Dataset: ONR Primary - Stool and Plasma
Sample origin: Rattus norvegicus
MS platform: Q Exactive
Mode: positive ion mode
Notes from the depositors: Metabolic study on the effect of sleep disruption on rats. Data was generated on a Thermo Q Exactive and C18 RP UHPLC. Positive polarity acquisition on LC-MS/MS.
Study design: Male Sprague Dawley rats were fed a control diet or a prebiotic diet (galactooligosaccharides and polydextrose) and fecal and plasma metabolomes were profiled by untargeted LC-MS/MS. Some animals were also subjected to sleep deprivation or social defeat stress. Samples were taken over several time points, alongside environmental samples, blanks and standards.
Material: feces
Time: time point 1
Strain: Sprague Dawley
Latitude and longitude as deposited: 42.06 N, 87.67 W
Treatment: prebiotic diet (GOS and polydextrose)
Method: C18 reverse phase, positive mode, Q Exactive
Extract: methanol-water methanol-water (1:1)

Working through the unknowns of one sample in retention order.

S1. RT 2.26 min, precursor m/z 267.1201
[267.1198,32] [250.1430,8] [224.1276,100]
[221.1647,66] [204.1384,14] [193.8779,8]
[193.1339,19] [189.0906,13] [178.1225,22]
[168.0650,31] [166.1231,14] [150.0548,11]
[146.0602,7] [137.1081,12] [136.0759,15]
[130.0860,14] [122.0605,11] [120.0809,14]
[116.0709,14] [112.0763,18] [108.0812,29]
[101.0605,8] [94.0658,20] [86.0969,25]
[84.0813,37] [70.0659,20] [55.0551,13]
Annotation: Small ions: 136.0759 C8H10NO+, 122.0605 C7H8NO+, 120.0809 C8H10N+, 116.0709 C5H10NO2+, 108.0812 C7H10N+, 101.0605 C5H9O2+, 86.0969 C5H12N+, 70.0659 C4H8N+. Commonly read as 86.0969 (leucine or isoleucine immonium), 70.0659 (proline immonium), though other structures fit. No formula scored well. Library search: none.

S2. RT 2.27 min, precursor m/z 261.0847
[261.0845,100][C11H14N2NaO4+ precursor] [234.1228,4] [216.0995,14]
[160.0759,3][C10H10NO+] [130.0865,3][C6H12NO2+] [129.1021,4]
[120.0810,7][C8H10N+] [86.0970,9][C5H12N+] [85.0653,2][C5H9O+]
[84.0813,18][C5H10N+] [84.0449,2][C4H6NO+] [72.0813,5][C4H10N+]
[70.0658,6][C4H8N+] [61.0113,2]
Annotation: Ion formula probably C11H14N2NaO4+. Another ion of the same compound would help confirm this. Confidence 0.88.

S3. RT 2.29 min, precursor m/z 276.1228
[276.1226,100][C15H18NO4+ precursor] [266.0322,13] [227.1381,8]
[176.0706,92][C10H10NO2+] [175.0863,5] [124.1119,7][C8H14N+]
[101.0601,30][C5H9O2+] [86.0969,7][C5H12N+] [84.0812,15][C5H10N+]
[83.0495,9][C5H7O+] [70.0658,23][C4H8N+] [55.0550,19][C4H7+]
Annotation: Ion formula probably C15H18NO4+. Confidence 0.70.

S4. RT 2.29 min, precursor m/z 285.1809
[285.1804,100][C14H25N2O4+ precursor] [267.1140,10] [234.1137,4]
[189.0732,5] [188.0693,7] [186.0912,6][C12H12NO+ (C2H13NO3 lost)]
[184.0966,5][C9H14NO3+] [168.1017,12][C9H14NO2+] [167.0339,10]
[150.0915,6][C9H12NO+] [140.1657,3] [135.0916,4][C8H11N2+]
[116.0705,5][C5H10NO2+] [110.0714,6] [101.0601,20][C5H9O2+]
[86.0968,11][C5H12N+] [84.0814,24][C5H10N+] [83.0497,4][C5H7O+]
[72.0815,5][C4H10N+] [70.0659,9][C4H8N+] [55.0552,6][C4H7+]
Annotation: Ion formula probably C14H25N2O4+. Another ion of the same compound would help confirm this. Confidence 0.58.

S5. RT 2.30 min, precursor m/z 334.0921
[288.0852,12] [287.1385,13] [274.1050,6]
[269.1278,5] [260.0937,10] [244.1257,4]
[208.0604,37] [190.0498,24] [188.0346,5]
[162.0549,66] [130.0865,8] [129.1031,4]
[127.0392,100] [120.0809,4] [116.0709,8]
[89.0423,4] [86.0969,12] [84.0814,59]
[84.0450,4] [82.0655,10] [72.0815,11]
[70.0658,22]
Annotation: Small ions: 130.0865 C6H12NO2+, 127.0392 C6H7O3+, 116.0709 C5H10NO2+, 86.0969 C5H12N+, 84.0814 C5H10N+, 82.0655 C5H8N+, 72.0815 C4H10N+, 70.0658 C4H8N+. Commonly read as 84.0814 (lysine or pipecolate immonium), 70.0658 (proline immonium), though other structures fit. No formula scored well. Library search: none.

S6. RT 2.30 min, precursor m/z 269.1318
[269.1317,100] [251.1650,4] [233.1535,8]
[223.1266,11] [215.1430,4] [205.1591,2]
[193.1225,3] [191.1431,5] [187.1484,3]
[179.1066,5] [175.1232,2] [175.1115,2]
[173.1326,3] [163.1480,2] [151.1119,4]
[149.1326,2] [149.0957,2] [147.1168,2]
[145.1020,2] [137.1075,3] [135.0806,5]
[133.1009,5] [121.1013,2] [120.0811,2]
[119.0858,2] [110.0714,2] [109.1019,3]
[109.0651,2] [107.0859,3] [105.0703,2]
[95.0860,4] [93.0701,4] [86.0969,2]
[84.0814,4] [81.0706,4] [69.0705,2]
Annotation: Mass differences fit CH2O2 to 223.1266. Small ions: 173.1326 C13H17+, 163.1480 C12H19+, 151.1119 C10H15O+, 149.1326 C11H17+, 147.1168 C11H15+, 145.1020 C11H13+, 137.1075 C8H13N2+, 135.0806 C9H11O+, 133.1009 C10H13+, 121.1013 C9H13+, 120.0811 C8H10N+, 119.0858 C9H11+, 110.0714 C5H8N3+, 109.1019 C8H13+, 109.0651 C7H9O+, 107.0859 C8H11+, 105.0703 C8H9+, 95.0860 C7H11+, 93.0701 C7H9+, 86.0969 C5H12N+, 84.0814 C5H10N+, 81.0706 C6H9+, 69.0705 C5H9+. Commonly read as 120.0811 (phenylalanine immonium), 110.0714 (histidine immonium), 84.0814 (lysine or pipecolate immonium), though other structures fit. No formula scored well. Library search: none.

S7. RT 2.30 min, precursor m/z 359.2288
[341.1710,20] [323.1619,8] [297.1448,38]
[277.1544,5][C15H21N2O3+ (CH10N2O2 lost)] [256.9007,5] [251.1390,20][C13H19N2O3+]
[242.1498,10][C11H20N3O3+] [240.1229,14][C12H18NO4+] [228.1338,20][C10H18N3O3+]
[228.0862,6][C10H14NO5+] [211.1068,10] [197.1280,6][C10H17N2O2+]
[194.1172,10][C11H16NO2+] [192.0659,6][C10H10NO3+] [182.0811,17][C9H12NO3+]
[166.0858,6][C9H12NO2+] [166.0500,19][C8H8NO3+] [164.0706,15][C9H10NO2+]
[150.0920,5][C9H12NO+] [138.0550,59][C7H8NO2+] [136.0760,6][C8H10NO+]
[132.1019,41][C6H14NO2+] [130.0865,10][C6H12NO2+] [129.1024,12][C6H13N2O+]
[126.0555,5][C6H8NO2+] [117.1025,24][C5H13N2O+] [116.0710,10][C5H10NO2+]
[86.0970,78][C5H12N+] [84.0813,41][C5H10N+] [84.0450,6][C4H6NO+]
[82.0658,6][C5H8N+] [74.0608,5][C3H8NO+] [72.0814,100][C4H10N+]
[70.0657,21][C4H8N+] [58.0661,7][C3H8N+] [55.0550,6][C4H7+]
Annotation: Ion C16H31N4O5+, likely [M+H]+ of C16H30N4O5; structure open. A better scan would help confirm this. Confidence 0.90.
Structure candidates for C16H30N4O5 [M+H]+, most likely first: Val-Gln-Ile, CCC(C)C(NC(=O)C(CCC(N)=O)NC(=O)C(N)C(C)C)C(=O)O, p=0.14 | Val-Gln-Leu, CC(C)CC(NC(=O)C(CCC(N)=O)NC(=O)C(N)C(C)C)C(=O)O, p=0.11 | something else, p=0.75

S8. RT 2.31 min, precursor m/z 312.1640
[312.1638,100][C16H26NO3S+ precursor] [293.1496,11] [211.1340,6][C12H19O3+]
[211.1077,35] [193.0977,34] [188.0701,8]
[166.9965,5] [139.0856,5] [138.1246,6]
[137.0426,7] [136.0394,81][C7H6NO2+] [130.0875,6][C6H12NO2+]
[120.0811,10][C8H10N+] [112.0397,8][C5H6NO2+] [111.0552,6]
[101.0601,12][C5H9O2+] [96.0449,6][C5H6NO+] [86.0970,18][C5H12N+]
[84.0813,46][C5H10N+] [84.0449,6][C4H6NO+] [83.0493,8][C5H7O+]
[72.0814,8][C4H10N+] [70.0659,21][C4H8N+] [58.9897,4]
[55.0550,16][C4H7+]
Annotation: Ion formula probably C16H26NO3S+. Confidence 0.64.

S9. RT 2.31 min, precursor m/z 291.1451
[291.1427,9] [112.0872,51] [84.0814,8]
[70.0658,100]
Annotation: Candidate ion formulas, none certain: C14H19N4O3+ 0.88. Top candidate: [M+H]+ of C14H18N4O3. Assuming C14H19N4O3+: assigned ions: 112.0872 C5H10N3+, 84.0814 C5H10N+, 70.0658 C4H8N+. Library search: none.

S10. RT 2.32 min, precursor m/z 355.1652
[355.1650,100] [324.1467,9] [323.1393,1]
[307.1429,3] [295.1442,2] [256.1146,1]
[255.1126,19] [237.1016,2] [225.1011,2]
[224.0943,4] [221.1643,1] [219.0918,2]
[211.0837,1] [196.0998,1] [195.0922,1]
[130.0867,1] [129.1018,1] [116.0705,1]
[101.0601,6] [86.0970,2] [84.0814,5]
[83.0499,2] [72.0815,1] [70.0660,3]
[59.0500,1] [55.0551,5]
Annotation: Candidate ion formulas, none certain: C20H23N2O4+ 0.87. Top candidate: [M+H]+ of C20H22N2O4. Assuming C20H23N2O4+: assigned ions: 323.1393 C19H19N2O3+, 295.1442 C18H19N2O2+, 255.1126 C15H15N2O2+, 237.1016 C15H13N2O+, 219.0918 C15H11N2+, 195.0922 C13H11N2+, 130.0867 C6H12NO2+, 129.1018 C6H13N2O+, 116.0705 C5H10NO2+, 101.0601 C5H9O2+, 86.0970 C5H12N+, 84.0814 C5H10N+, 83.0499 C5H7O+, 72.0815 C4H10N+, 70.0660 C4H8N+, 59.0500 C3H7O+, 55.0551 C4H7+. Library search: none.

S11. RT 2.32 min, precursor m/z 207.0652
[207.0646,42][C11H11O4+ precursor] [189.1274,11] [189.0547,59][C11H9O3+ (H2O lost)]
[162.0543,27] [161.1324,55] [161.0596,100][C10H9O2+ (CH2O2 lost)]
[151.0754,6][C9H11O2+ (C2O2 lost)] [147.1170,8] [147.0807,5]
[121.1015,7] [119.0856,21][C9H11+ (C2O4 lost)] [107.0858,12][C8H11+ (C3O4 lost)]
[107.0494,5][C7H7O+] [105.0703,6][C8H9+] [93.0703,5][C7H9+]
[84.0813,7]
Annotation: Ion C11H11O4+, likely [M+H]+ of C11H10O4; structure open. Confidence 0.77.

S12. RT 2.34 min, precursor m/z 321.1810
[321.1805,100][C17H25N2O4+ precursor] [303.1691,2] [276.1715,2]
[221.1284,19][C12H17N2O2+] [176.1069,2][C11H14NO+] [130.0857,2][C6H12NO2+]
[129.1022,2][C6H13N2O+] [128.9867,1] [128.1072,7][C7H14NO+]
[126.0553,3][C6H8NO2+] [125.8478,2] [120.0795,2]
[116.0707,4][C5H10NO2+] [112.0873,1] [110.0720,3]
[101.0602,4][C5H9O2+] [98.0603,5][C5H8NO+] [86.0970,6][C5H12N+]
[84.0814,14][C5H10N+] [83.0496,2][C5H7O+] [72.0815,3][C4H10N+]
[70.0657,6][C4H8N+] [69.0852,1] [56.0504,2][C3H6N+]
[55.0550,3][C4H7+]
Annotation: Ion formula probably C17H25N2O4+. A better scan would help confirm this. Confidence 0.71.

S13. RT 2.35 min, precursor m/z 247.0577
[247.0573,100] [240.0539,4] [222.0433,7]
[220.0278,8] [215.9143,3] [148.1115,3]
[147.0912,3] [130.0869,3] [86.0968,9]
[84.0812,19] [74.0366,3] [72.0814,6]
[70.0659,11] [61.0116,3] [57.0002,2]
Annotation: Small ions: 86.0968 C5H12N+, 84.0812 C5H10N+. Commonly read as 86.0968 (leucine or isoleucine immonium), 84.0812 (lysine or pipecolate immonium), though other structures fit. No formula scored well. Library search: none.

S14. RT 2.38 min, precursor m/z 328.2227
[328.2229,14][C16H30N3O4+ precursor] [309.1718,5] [227.1279,8][C12H19O4+]
[226.1257,7] [225.1229,5][C11H17N2O3+] [217.1341,6][C13H17N2O+]
[216.1423,4] [215.1391,85][C10H19N2O3+] [211.1444,10][C11H19N2O2+]
[198.0763,4][C9H12NO4+] [197.1284,6][C10H17N2O2+] [183.1494,14][C10H19N2O+]
[169.1334,14][C9H17N2O+] [161.0596,4][C10H9O2+] [140.0705,6][C7H10NO2+]
[136.0757,57][C8H10NO+] [130.0864,5][C6H12NO2+] [126.0550,4][C6H8NO2+]
[123.0443,9][C7H7O2+] [120.0810,4][C8H10N+] [116.0710,9][C5H10NO2+]
[110.0715,5][C5H8N3+] [86.0969,30][C5H12N+] [84.0812,37][C5H10N+]
[72.0814,12][C4H10N+] [70.0658,100][C4H8N+]
Annotation: [M+H]+ of C16H29N3O4; a weak lead is Ile-Pro-Val, CCC(C)C(N)C(=O)N1CCCC1C(=O)NC(C(=O)O)C(C)C or something close to it. Confidence 0.52.

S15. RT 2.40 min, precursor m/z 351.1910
[351.1913,100][C18H27N2O5+ precursor] [287.1017,6] [233.1281,28][C13H17N2O2+]
[225.1239,7][C11H17N2O3+] [170.0807,7][C8H12NO3+] [140.9857,5]
[136.0750,6][C8H10NO+] [130.0863,8][C6H12NO2+] [129.1390,7][C7H17N2+]
[122.0716,8] [116.0708,15][C5H10NO2+] [112.1125,12][C7H14N+]
[112.0861,5] [110.0716,9] [101.0600,5][C5H9O2+]
[86.0969,16][C5H12N+] [84.0813,49][C5H10N+] [81.0339,4][C5H5O+]
[72.0813,23][C4H10N+] [70.0658,21][C4H8N+]
Annotation: Ion formula probably C18H27N2O5+. Confidence 0.54.

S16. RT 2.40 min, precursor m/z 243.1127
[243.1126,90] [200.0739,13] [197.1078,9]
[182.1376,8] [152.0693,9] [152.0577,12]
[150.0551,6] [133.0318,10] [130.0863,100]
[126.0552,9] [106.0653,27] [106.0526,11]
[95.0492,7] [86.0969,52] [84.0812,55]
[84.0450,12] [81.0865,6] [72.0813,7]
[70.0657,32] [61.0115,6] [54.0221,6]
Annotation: Ion formula C14H15N2O2+; adduct and structure open.
